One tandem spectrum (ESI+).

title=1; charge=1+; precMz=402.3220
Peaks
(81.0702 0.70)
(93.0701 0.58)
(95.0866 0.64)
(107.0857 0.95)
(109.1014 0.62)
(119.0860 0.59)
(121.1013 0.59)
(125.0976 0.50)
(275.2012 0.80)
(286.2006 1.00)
Ion formula probably C22H44NO5+. tR 4.8 min.
Peaks: m/z 286.2006 C15H28NO4+; m/z 121.1013 C9H13+; m/z 119.0860 C9H11+; m/z 109.1014 C8H13+; m/z 107.0857 C8H11+; m/z 95.0866 C7H11+; m/z 93.0701 C7H9+; m/z 81.0702 C6H9+

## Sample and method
Sample origin: Zea mays
MS platform: Q-Exactive
Preparation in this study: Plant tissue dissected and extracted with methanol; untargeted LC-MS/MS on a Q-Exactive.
Sample metadata: treatment: untreated control; material: corn plant tissue; extract: methanol
Data set: Corn-Bacillus Interaction V
